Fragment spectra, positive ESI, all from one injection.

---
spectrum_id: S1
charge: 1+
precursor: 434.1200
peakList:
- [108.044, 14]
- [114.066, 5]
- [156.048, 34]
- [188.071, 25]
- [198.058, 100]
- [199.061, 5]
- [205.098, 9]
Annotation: Ion formula probably C16H24N3O9S+. (p = 0.57). RT = 1.0 min.
Peaks:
205.098 C11H13N2O2+
198.058 C9H12NO2S+
188.071 C11H10NO2+
156.048 C7H10NOS+
114.066 C4H8N3O+
108.044 C6H6NO+

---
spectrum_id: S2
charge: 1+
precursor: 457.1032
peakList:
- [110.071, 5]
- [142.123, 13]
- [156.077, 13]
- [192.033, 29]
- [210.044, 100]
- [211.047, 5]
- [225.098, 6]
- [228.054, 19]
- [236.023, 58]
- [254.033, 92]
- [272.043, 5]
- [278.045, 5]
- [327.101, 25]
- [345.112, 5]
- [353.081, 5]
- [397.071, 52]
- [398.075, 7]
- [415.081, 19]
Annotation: Fragments with one fitting formula: 156.077 C6H10N3O2+, 142.123 C8H16NO+. RT = 1.3 min

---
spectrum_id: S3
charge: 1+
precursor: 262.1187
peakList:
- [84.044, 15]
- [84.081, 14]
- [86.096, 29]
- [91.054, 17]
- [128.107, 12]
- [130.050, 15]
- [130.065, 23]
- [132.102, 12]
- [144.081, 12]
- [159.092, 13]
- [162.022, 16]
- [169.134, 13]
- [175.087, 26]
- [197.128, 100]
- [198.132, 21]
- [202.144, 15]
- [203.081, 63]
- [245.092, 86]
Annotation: Ion formula C13H16N3O3+; adduct and structure open. (p = 0.98). RT = 1.1 min.
Peaks:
245.092 C13H13N2O3+ loss of NH3
203.081 C11H11N2O2+ loss of C2H5NO
175.087 C10H11N2O+ loss of C3H5NO2
159.092 C10H11N2+
144.081 C10H10N+
130.065 C9H8N+
130.050 C5H8NO3+
91.054 C7H7+
86.096 C5H12N+
84.081 C5H10N+
84.044 C4H6NO+

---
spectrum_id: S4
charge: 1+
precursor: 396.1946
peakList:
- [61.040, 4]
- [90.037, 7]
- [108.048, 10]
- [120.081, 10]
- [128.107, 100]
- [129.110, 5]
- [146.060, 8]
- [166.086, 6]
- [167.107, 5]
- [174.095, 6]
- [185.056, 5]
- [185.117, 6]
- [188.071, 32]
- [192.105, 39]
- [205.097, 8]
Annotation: Fragments with one fitting formula: 120.081 C8H10N+. Tentative formulas, best first: C19H30N3O4S+ (score 0.36, explains 90%). RT = 1.0 min

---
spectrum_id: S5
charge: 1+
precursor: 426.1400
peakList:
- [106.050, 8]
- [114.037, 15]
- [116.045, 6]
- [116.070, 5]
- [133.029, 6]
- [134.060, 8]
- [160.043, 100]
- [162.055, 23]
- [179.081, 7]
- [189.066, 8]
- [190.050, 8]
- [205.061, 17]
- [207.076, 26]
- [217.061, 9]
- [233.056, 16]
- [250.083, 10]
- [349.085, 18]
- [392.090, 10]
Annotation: Ion formula probably C20H20N5O6+. Much of the strong signal is not assigned to this ion. RT = 1.2 min

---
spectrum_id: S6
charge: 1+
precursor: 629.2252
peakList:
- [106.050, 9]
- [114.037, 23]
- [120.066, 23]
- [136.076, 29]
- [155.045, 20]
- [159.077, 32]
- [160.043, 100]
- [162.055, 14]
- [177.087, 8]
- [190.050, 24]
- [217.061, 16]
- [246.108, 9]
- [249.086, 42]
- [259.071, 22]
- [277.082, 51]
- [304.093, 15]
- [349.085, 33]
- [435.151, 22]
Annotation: Fragments with one fitting formula: 155.045 C6H7N2O3+, 120.066 C4H10NO3+, 106.050 C3H8NO3+. RT = 1.2 min

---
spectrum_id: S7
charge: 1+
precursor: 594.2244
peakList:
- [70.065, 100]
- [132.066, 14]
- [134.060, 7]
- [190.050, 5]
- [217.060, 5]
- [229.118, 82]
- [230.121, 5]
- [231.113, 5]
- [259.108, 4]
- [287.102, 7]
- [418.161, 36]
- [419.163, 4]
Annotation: Fragments with one fitting formula: 132.066 C5H10NO3+, 70.065 C4H8N+. Commonly read as 70.065 (proline immonium), though other structures fit. RT = 1.2 min

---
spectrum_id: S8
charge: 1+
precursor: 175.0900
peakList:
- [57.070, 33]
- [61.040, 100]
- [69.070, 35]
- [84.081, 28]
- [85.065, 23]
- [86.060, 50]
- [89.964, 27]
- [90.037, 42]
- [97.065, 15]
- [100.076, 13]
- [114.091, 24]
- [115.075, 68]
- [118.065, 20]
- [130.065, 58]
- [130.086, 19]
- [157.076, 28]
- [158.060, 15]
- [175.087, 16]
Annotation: Fragments with one fitting formula: 86.060 C4H8NO+, 85.065 C5H9O+, 84.081 C5H10N+, 69.070 C5H9+, 57.070 C4H9+. Commonly read as 84.081 (lysine or pipecolate immonium), though other structures fit. RT = 1.0 min

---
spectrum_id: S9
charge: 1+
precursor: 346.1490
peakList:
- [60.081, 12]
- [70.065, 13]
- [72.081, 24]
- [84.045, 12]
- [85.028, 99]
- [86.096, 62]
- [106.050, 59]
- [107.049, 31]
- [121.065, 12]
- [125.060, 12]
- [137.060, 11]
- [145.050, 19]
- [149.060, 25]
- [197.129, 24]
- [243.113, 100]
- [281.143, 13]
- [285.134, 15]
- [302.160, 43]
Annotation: Ion formula probably C15H24NO8+. (p = 0.59). RT = 1.2 min.
Peaks:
302.160 C14H24NO6+ loss of CO2
285.134 C14H21O6+ loss of CH3NO2
149.060 C9H9O2+
145.050 C6H9O4+
137.060 C8H9O2+
125.060 C7H9O2+
121.065 C8H9O+
107.049 C7H7O+
85.028 C4H5O2+

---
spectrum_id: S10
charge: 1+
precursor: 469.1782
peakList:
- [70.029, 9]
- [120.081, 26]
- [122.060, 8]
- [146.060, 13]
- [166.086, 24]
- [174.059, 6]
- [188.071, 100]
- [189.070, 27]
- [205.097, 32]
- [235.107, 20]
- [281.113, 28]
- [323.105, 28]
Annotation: Fragments with one fitting formula: 120.081 C8H10N+, 70.029 C3H4NO+. Commonly read as 120.081 (phenylalanine immonium), though other structures fit. Tentative formulas, best first: C25H29N2O5S+ (score 0.26, explains 95%). RT = 0.9 min

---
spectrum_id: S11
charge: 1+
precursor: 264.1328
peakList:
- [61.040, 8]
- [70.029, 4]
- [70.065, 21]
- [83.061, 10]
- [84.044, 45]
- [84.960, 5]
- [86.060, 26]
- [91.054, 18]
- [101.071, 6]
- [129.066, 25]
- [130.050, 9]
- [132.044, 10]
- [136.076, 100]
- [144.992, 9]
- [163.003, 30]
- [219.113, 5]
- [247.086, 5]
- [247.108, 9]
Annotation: Tentative formulas, best first: C13H18N3O3+ (score 0.58, explains 77%). Top candidate: [M+H]+ of C13H17N3O3. Under C13H18N3O3+: main product ions: 247.108 C13H15N2O3+, 219.113 C12H15N2O2+, 136.076 C8H10NO+, 132.044 C8H6NO+, 130.050 C5H8NO3+, 129.066 C5H9N2O2+, 101.071 C4H9N2O+, 91.054 C7H7+, 86.060 C4H8NO+, 84.044 C4H6NO+, 83.061 C4H7N2+, 70.065 C4H8N+, 70.029 C3H4NO+. RT = 1.2 min

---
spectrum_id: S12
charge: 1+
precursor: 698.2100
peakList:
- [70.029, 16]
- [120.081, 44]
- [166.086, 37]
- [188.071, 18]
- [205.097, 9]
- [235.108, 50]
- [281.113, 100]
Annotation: Fragments with one fitting formula: 120.081 C8H10N+, 70.029 C3H4NO+. Commonly read as 120.081 (phenylalanine immonium), though other structures fit. RT = 1.0 min

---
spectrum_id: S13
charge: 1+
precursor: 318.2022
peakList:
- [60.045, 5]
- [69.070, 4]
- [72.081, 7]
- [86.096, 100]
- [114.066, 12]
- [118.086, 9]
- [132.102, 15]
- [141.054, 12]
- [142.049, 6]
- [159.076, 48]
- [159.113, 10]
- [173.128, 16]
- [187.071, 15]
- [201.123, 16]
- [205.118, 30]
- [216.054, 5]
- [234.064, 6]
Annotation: Ion formula probably C14H28N3O5+. (p = 0.59). RT = 0.9 min.
Peaks:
205.118 C8H17N2O4+
201.123 C9H17N2O3+
187.071 C7H11N2O4+
173.128 C8H17N2O2+
159.113 C7H15N2O2+
159.076 C6H11N2O3+
142.049 C6H8NO3+
141.054 C7H9O3+
132.102 C6H14NO2+
118.086 C5H12NO2+
114.066 C4H8N3O+
86.096 C5H12N+
72.081 C4H10N+
69.070 C5H9+
60.045 C2H6NO+
Chance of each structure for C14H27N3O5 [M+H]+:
Leu-Ser-Val, CC(C)CC(N)C(=O)NC(CO)C(=O)NC(C(=O)O)C(C)C: 0.15
Ile-Ser-Val, CCC(C)C(N)C(=O)NC(CO)C(=O)NC(C(=O)O)C(C)C: 0.08
Ser-Leu-Val, CC(C)CC(NC(=O)C(N)CO)C(=O)NC(C(=O)O)C(C)C: 0.07
Ser-Ile-Val, CCC(C)C(NC(=O)C(N)CO)C(=O)NC(C(=O)O)C(C)C: 0.07
Leu-Val-Ser, CC(C)CC(N)C(=O)NC(C(=O)NC(CO)C(=O)O)C(C)C: 0.04
none of these: 0.59

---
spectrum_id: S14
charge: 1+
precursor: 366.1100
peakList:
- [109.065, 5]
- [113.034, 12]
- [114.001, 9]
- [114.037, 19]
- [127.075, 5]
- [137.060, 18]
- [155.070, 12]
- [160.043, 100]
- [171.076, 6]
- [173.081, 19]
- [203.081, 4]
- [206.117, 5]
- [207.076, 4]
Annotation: Ion formula probably C16H20N3O5S+. (p = 0.68). RT = 1.3 min.
Peaks:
207.076 C10H11N2O3+
206.117 C12H16NO2+
203.081 C11H11N2O2+
173.081 C8H13O4+
171.076 C7H11N2O3+
160.043 C6H10NO2S+
155.070 C8H11O3+
137.060 C8H9O2+
127.075 C7H11O2+
114.037 C5H8NS+
114.001 C4H4NOS+
113.034 C4H5N2O2+
109.065 C7H9O+
Chance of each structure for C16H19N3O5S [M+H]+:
Amoxicillin, CC1(C)SC2C(NC(=O)C(N)c3ccc(O)cc3)C(=O)N2C1C(=O)O: 0.10
none of these: 0.90

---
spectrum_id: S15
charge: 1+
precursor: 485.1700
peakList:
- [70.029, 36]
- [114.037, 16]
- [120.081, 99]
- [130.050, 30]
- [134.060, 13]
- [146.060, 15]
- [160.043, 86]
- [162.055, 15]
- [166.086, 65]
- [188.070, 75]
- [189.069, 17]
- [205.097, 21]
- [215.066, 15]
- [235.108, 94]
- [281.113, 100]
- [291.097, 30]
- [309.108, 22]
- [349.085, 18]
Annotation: Fragments with one fitting formula: 130.050 C5H8NO3+, 120.081 C8H10N+, 70.029 C3H4NO+. Commonly read as 120.081 (phenylalanine immonium), though other structures fit. Tentative formulas, best first: C20H29N4O8S+ (score 0.09, explains 100%). RT = 1.0 min

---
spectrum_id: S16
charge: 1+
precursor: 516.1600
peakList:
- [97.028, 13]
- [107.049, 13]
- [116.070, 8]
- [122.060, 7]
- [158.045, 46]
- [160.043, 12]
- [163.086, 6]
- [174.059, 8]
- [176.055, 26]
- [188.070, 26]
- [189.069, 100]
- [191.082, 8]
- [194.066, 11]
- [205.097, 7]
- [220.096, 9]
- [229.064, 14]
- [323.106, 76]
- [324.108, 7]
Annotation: Fragments with one fitting formula: 122.060 C7H8NO+, 116.070 C5H10NO2+. Tentative formulas, best first: C24H26N3O10+ (score 0.10, explains 92%). RT = 0.9 min

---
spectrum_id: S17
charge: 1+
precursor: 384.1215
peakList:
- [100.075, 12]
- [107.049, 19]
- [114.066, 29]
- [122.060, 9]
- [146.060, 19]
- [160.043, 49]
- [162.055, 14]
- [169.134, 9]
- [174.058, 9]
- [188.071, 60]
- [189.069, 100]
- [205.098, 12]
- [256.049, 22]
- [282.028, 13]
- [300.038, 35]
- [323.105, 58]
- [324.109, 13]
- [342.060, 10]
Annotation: Fragments with one fitting formula: 169.134 C9H17N2O+, 114.066 C4H8N3O+. RT = 1.0 min

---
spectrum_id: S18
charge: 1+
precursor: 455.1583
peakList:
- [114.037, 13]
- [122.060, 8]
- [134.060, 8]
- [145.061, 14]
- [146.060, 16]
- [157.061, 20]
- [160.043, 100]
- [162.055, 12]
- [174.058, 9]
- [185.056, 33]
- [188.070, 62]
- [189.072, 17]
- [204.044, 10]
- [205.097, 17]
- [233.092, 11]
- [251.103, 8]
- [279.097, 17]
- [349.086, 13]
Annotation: Ion C19H27N4O7S+, likely [M+H]+ of C19H26N4O7S; structure open. (p = 0.86). RT = 0.9 min.
Peaks:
349.086 C16H17N2O5S+
279.097 C13H15N2O5+
251.103 C12H15N2O4+
233.092 C12H13N2O3+
205.097 C11H13N2O2+
188.070 C11H10NO2+
185.056 C7H9N2O4+
174.058 C7H12NO2S+
162.055 C9H8NO2+
160.043 C6H10NO2S+
157.061 C6H9N2O3+
146.060 C9H8NO+
145.061 C5H9N2O3+
134.060 C8H8NO+
122.060 C7H8NO+
114.037 C5H8NS+
Chance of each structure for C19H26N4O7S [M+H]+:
CC(NC(=O)C(NC(=O)C(N)c1ccc(O)cc1)C1NC(C(=O)O)C(C)(C)S1)C(=O)O (in silico): 0.15
none of these: 0.85

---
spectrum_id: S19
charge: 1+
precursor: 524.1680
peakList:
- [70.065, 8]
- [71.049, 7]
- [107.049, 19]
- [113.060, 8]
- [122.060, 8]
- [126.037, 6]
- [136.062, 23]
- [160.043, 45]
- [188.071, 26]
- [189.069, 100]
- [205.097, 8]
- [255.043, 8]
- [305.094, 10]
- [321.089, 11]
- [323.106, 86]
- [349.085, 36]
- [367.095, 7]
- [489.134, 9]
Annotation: Mass differences fit C8H13NO5 to 321.089. Fragments with one fitting formula: 122.060 C7H8NO+, 113.060 C6H9O2+, 71.049 C4H7O+, 70.065 C4H8N+. RT = 1.1 min

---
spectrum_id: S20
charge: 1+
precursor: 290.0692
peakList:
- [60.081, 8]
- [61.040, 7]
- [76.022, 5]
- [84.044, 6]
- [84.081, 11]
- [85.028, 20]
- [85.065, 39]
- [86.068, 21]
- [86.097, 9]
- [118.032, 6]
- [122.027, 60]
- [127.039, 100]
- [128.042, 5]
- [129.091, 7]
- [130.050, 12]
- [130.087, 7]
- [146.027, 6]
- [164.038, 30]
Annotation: Ion C11H16NO6S+, likely [M+H]+ of C11H15NO6S; structure open. Likely class: Carboxylic acids and derivatives. (p = 0.83). RT = 1.2 min.
Peaks:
164.038 C5H10NO3S+
146.027 C5H8NO2S+
130.087 C6H12NO2+
130.050 C5H8NO3+
129.091 C7H13O2+
127.039 C6H7O3+
122.027 C3H8NO2S+
118.032 C4H8NOS+
86.097 C5H12N+
85.065 C5H9O+
85.028 C4H5O2+
84.081 C5H10N+
84.044 C4H6NO+
76.022 C2H6NS+
60.081 C3H10N+

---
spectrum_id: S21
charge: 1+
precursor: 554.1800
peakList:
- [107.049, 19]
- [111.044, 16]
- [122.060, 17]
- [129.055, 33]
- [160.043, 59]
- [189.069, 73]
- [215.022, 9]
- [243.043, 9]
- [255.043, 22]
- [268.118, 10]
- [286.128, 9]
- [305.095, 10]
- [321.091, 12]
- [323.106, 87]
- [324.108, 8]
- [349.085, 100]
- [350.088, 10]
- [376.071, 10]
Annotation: Fragments with one fitting formula: 111.044 C6H7O2+. Tentative formulas, best first: C32H28NO8+ (score 0.48, explains 92%). RT = 1.3 min

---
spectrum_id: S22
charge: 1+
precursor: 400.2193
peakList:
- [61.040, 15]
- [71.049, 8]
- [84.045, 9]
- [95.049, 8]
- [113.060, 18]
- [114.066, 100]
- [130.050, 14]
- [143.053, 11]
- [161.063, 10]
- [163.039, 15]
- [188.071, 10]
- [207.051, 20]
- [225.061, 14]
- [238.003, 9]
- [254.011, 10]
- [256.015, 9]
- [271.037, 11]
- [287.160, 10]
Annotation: Fragments with one fitting formula: 130.050 C5H8NO3+, 114.066 C4H8N3O+, 84.045 C4H6NO+, 71.049 C4H7O+. RT = 1.0 min

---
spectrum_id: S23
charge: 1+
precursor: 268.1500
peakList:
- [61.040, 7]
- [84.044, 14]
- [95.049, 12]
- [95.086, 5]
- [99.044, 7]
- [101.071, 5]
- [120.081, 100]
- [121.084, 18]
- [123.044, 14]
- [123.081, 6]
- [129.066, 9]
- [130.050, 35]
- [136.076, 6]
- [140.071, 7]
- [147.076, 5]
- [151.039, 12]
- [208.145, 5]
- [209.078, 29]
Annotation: Fragments with one fitting formula: 130.050 C5H8NO3+, 95.086 C7H11+, 84.044 C4H6NO+. RT = 1.3 min

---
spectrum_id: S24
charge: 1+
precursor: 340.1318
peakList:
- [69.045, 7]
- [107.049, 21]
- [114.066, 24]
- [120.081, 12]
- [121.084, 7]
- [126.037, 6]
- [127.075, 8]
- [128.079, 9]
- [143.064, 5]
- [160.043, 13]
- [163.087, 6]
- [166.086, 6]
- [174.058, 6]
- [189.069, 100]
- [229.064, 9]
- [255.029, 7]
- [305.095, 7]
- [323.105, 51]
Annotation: Likely CC1(C)SC(CNC(=O)C(N)c2ccc(O)cc2)NC1C(=O)O (C15H21N3O4S, [M+H]+). Likely class: Carboxylic acids and derivatives. (p = 0.70). RT = 0.9 min.
Peaks:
323.105 C15H19N2O4S+ loss of NH3
305.095 C15H17N2O3S+ loss of H2O + NH3
229.064 C9H13N2O3S+
189.069 C7H13N2O2S+ from *NCC1NC(C(=O)O)C(C)(C)S1
174.058 C7H12NO2S+ from *CC1NC(C(=O)O)C(C)(C)S1
166.086 C9H12NO2+
163.087 C9H11N2O+
160.043 C6H10NO2S+ from *C1NC(C(=O)O)C(C)(C)S1
143.064 C6H11N2S+
127.075 C7H11O2+
126.037 C6H8NS+
120.081 C8H10N+
114.066 C4H8N3O+
107.049 C7H7O+
69.045 C3H5N2+
Chance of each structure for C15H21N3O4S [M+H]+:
CC1(C)SC(CNC(=O)C(N)c2ccc(O)cc2)NC1C(=O)O: 0.70
none of these: 0.30

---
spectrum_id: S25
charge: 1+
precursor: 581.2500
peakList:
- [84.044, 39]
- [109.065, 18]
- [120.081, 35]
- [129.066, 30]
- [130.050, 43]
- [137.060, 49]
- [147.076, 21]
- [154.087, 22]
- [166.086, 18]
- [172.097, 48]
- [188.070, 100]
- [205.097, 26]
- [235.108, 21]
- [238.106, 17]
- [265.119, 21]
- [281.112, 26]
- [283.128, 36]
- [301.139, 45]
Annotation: Fragments with one fitting formula: 172.097 C8H14NO3+, 154.087 C8H12NO2+, 147.076 C5H11N2O3+, 130.050 C5H8NO3+, 129.066 C5H9N2O2+, 120.081 C8H10N+, 84.044 C4H6NO+. Commonly read as 120.081 (phenylalanine immonium), 84.044 (glutamate or glutamine fragment), though other structures fit. RT = 1.0 min

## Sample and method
Organism: Homo sapiens
Instrument: Q Exactive
Preparation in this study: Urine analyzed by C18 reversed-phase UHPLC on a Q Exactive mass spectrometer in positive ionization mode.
Sample: clinical group: healthy; material: urine; method: C18 RP-UHPLC positive mode, Q Exactive
Title: SEED Grants - - Urine
Repository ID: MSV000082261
